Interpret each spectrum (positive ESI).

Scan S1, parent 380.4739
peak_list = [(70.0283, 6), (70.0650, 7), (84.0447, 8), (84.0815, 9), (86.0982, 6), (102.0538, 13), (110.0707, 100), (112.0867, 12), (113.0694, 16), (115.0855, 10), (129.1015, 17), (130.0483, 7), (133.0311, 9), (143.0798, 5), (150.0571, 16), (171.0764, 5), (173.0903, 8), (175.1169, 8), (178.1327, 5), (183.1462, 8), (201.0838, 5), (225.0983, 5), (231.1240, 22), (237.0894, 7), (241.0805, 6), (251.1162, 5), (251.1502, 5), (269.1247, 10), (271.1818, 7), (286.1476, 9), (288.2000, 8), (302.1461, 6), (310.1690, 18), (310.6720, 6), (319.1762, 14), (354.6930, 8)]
By mass alone: 115.0855 C5H11N2O+, 112.0867 C5H10N3+, 110.0707 C5H8N3+, 84.0815 C5H10N+, 84.0447 C4H6NO+, 70.0650 C4H8N+, 70.0283 C3H4NO+. RT = 3.0 min

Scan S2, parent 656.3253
peak_list = [(70.0654, 6, "C4H8N+"), (126.0561, 4), (155.0820, 4, "C7H11N2O2+"), (157.0962, 83), (158.0981, 6), (167.0808, 5, "C8H11N2O2+"), (185.0904, 68, "C6H11N5O2+•"), (186.0926, 7), (195.1108, 6), (199.1082, 10, "C9H15N2O3+"), (227.1017, 40, "C10H15N2O4+"), (246.1413, 9, "C19H18+•"), (264.1358, 8), (282.1449, 23), (324.1599, 9, "C20H22NO3+"), (340.1862, 12), (383.1892, 13), (393.1790, 5), (409.2468, 6), (411.1859, 70), (412.1864, 11), (437.2368, 8), (454.2303, 5), (455.2075, 5), (472.2401, 43, "C20H34N5O8+ loss of C8H12N2O3"), (473.2433, 12), (496.2748, 12), (497.2805, 5), (524.2706, 50), (525.2811, 14), (526.2709, 4, "C20H40N5O11+ loss of C8H6N2"), (552.2604, 5, "C20H38N7O11+ loss of C8H8"), (569.2921, 42, "C25H41N6O9+ loss of C3H5NO2"), (570.2969, 16), (639.2969, 6, "C28H43N6O11+ loss of NH3"), (656.3251, 100, "C28H46N7O11+ (precursor)")]
Tentatively CCC(C)C(NC(=O)C(CCC(=O)O)NC(=O)C1CCCN1C(=O)C1CCCN1C(=O)C(N)CO)C(=O)NC(CC(N)=O)C(=O)O or a related isomer (C28H45N7O11, [M+H]+). Class: Polypeptides. Confidence 0.51. RT = 2.7 min.
Structure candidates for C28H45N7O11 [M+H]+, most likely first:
- CCC(C)C(NC(=O)C(CCC(=O)O)NC(=O)C1CCCN1C(=O)C1CCCN1C(=O)C(N)CO)C(=O)NC(CC(N)=O)C(=O)O: 28%
- something else: 72%

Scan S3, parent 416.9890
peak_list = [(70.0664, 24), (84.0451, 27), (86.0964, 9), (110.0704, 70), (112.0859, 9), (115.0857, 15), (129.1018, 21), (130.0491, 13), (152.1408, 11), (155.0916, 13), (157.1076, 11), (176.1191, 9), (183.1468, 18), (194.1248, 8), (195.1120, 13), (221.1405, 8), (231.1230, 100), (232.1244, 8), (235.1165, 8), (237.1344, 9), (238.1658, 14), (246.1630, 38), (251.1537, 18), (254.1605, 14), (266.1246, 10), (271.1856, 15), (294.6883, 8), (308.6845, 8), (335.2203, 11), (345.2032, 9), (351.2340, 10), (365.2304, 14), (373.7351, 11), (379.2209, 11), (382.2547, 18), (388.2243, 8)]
By mass alone: 157.1076 C6H13N4O+, 130.0491 C5H8NO3+, 115.0857 C5H11N2O+, 86.0964 C5H12N+, 84.0451 C4H6NO+. RT = 2.9 min

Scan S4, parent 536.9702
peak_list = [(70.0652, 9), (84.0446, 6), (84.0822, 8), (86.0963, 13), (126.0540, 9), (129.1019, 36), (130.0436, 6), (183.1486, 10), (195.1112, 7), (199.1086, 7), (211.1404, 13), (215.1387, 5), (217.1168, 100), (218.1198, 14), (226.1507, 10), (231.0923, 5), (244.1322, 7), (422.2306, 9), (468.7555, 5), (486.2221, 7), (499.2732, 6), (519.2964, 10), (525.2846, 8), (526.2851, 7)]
By mass alone: 86.0963 C5H12N+, 84.0446 C4H6NO+, 70.0652 C4H8N+. RT = 2.9 min

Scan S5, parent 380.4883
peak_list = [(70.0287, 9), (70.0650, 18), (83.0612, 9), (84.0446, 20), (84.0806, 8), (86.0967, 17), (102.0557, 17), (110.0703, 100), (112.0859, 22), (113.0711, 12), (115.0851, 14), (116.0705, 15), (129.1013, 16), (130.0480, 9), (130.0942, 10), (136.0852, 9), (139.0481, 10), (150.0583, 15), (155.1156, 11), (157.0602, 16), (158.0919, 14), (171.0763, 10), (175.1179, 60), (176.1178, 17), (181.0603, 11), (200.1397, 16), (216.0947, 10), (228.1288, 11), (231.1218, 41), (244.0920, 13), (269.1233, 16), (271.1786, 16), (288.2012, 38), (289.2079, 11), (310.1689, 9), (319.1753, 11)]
By mass alone: 171.0763 C7H11N2O3+, 158.0919 C6H12N3O2+, 157.0602 C6H9N2O3+, 116.0705 C5H10NO2+, 113.0711 C5H9N2O+, 102.0557 C4H8NO2+, 86.0967 C5H12N+, 84.0806 C5H10N+, 84.0446 C4H6NO+, 83.0612 C4H7N2+, 70.0650 C4H8N+, 70.0287 C3H4NO+. RT = 3.1 min

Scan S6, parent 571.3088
peak_list = [(70.0658, 3), (110.0704, 17, "C5H8N3+"), (113.0704, 7, "C5H9N2O+"), (129.1032, 3), (133.0605, 7, "C4H9N2O3+"), (141.0635, 5), (150.0583, 7), (197.1271, 8), (213.0863, 14, "C9H13N2O4+"), (215.1376, 42), (216.1409, 7), (230.1116, 100, "C7H14N6O3+•"), (231.1135, 9), (237.0901, 8, "C16H13O2+"), (243.1342, 20), (270.1076, 6, "C11H16N3O5+"), (329.1833, 7), (356.1404, 3), (374.1475, 4), (389.2065, 18, "C21H29N2O5+ loss of C4H14N4O4"), (389.7038, 8), (403.1989, 12), (403.7032, 4), (432.7207, 5), (446.7134, 7), (447.2166, 4), (452.1905, 3), (455.7242, 6), (456.2170, 4), (512.2416, 10), (512.7275, 3), (513.2368, 3), (521.2435, 46), (521.7430, 31), (522.2438, 15), (555.2524, 10)]
C25H43N6O9+; most likely C25H42N6O9 as [M+H]+. No structure assigned. This scan alone may not settle the call. Confidence 0.92. RT = 3.0 min.
Structure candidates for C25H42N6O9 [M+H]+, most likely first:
- CCC(C)C(NC(=O)C(N)CCC(=O)O)C(=O)NC(C(=O)N1CCCC1C(=O)NC(CC(N)=O)C(=O)O)C(C)C: 44%
- something else: 56%

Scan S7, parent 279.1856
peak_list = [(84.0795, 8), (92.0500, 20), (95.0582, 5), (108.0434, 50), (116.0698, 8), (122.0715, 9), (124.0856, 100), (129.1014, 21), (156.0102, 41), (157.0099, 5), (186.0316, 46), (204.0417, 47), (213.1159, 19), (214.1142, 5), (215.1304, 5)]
By mass alone: 116.0698 C5H10NO2+, 92.0500 C6H6N+. RT = 3.0 min

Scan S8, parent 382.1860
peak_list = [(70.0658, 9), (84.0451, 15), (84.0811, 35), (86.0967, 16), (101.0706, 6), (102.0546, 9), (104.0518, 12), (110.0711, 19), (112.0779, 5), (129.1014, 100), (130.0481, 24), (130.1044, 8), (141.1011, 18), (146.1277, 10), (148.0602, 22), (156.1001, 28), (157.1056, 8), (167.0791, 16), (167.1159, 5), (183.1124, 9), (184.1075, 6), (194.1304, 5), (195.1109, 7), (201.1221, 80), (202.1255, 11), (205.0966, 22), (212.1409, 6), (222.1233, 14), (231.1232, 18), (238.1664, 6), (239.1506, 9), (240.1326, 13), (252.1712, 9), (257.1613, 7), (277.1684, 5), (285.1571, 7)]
By mass alone: 102.0546 C4H8NO2+, 101.0706 C4H9N2O+, 86.0967 C5H12N+, 84.0811 C5H10N+, 84.0451 C4H6NO+, 70.0658 C4H8N+. RT = 2.3 min

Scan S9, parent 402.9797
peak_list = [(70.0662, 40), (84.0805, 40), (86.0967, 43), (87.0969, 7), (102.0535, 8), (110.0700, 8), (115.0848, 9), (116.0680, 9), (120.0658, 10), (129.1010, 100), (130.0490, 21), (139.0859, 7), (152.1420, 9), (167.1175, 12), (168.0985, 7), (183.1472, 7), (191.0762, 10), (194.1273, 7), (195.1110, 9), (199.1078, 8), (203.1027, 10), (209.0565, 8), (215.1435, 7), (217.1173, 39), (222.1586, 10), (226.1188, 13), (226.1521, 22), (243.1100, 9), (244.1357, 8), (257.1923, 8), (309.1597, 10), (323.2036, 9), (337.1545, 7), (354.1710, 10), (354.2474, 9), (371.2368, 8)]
By mass alone: 120.0658 C4H10NO3+, 86.0967 C5H12N+, 84.0805 C5H10N+. RT = 2.9 min

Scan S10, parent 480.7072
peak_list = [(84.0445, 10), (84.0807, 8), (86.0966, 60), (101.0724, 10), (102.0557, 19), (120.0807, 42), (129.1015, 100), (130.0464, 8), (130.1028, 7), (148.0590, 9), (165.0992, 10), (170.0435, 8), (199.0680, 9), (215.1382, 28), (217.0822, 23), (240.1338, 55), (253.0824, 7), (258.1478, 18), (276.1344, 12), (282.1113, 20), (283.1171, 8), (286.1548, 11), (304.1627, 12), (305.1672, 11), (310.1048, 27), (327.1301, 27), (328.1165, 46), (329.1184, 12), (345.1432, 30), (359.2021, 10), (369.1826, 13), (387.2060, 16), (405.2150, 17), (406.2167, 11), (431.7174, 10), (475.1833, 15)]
By mass alone: 120.0807 C8H10N+, 102.0557 C4H8NO2+, 86.0966 C5H12N+, 84.0807 C5H10N+, 84.0445 C4H6NO+. RT = 2.9 min

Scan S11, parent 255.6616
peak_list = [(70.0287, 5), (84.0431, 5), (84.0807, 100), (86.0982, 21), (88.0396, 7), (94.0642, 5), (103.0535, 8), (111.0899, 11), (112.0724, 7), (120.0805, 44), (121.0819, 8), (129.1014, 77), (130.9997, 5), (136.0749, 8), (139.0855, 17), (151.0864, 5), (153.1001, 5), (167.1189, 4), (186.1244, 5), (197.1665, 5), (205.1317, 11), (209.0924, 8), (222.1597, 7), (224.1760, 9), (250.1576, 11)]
Not annotated. RT = 2.6 min

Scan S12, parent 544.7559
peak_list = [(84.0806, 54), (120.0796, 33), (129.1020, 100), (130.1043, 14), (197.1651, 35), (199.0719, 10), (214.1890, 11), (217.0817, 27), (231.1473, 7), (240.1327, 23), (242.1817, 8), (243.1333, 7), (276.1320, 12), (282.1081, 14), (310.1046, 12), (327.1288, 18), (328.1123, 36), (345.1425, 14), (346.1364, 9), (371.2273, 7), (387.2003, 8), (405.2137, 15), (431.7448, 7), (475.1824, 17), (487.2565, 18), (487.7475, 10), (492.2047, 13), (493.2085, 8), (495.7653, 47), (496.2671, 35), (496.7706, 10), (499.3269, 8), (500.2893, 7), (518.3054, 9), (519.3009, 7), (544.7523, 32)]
By mass alone: 84.0806 C5H10N+. RT = 2.3 min

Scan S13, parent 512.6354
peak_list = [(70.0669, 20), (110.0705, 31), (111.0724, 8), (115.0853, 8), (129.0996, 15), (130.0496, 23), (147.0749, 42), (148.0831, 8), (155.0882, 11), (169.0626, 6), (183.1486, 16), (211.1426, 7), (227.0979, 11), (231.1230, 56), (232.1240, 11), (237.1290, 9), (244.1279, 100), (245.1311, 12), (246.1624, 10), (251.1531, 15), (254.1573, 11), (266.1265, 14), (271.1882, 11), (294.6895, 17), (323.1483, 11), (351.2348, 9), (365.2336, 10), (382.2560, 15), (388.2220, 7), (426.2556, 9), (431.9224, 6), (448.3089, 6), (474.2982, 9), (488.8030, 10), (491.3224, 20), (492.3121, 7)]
By mass alone: 130.0496 C5H8NO3+, 110.0705 C5H8N3+. RT = 2.8 min

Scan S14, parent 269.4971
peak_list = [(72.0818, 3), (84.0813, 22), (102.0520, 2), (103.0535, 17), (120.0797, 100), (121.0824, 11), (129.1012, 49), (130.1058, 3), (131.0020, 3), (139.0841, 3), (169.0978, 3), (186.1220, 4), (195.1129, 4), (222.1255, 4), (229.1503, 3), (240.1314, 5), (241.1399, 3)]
Unassigned. RT = 2.5 min

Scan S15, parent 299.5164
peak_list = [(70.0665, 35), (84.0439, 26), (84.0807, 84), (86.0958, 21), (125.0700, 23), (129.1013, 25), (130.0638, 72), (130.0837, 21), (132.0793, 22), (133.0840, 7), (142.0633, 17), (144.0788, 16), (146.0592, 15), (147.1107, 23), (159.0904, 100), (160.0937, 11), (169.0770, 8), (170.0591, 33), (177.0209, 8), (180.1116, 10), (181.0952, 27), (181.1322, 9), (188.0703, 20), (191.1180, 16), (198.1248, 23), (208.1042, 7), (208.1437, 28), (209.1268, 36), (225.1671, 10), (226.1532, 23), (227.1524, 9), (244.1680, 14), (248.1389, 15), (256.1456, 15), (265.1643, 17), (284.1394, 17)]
By mass alone: 86.0958 C5H12N+, 84.0807 C5H10N+, 84.0439 C4H6NO+. RT = 3.1 min

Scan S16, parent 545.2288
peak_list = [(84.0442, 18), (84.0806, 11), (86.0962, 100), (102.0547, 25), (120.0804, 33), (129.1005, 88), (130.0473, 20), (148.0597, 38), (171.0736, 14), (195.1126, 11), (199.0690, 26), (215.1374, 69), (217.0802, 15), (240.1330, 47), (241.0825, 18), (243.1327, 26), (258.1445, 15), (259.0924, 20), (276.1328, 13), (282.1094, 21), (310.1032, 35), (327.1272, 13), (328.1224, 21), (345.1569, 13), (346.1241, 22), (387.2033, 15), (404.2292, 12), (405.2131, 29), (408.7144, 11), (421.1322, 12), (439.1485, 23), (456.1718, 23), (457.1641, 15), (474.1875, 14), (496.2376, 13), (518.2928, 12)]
By mass alone: 120.0804 C8H10N+, 102.0547 C4H8NO2+, 86.0962 C5H12N+, 84.0806 C5H10N+, 84.0442 C4H6NO+. RT = 3.0 min

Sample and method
Source given for the study: food metagenome
Acquired on: maXis
Sample: material: Cheese_cow_semi_hard_or_soft; extract: ethanol-water (19:1); method: C18 reverse phase UHPLC, ESI positive, Bruker maXis impact HD; setting: solid material, frozen
Project: GFOP - Food - Beverage - Data set 1
Repository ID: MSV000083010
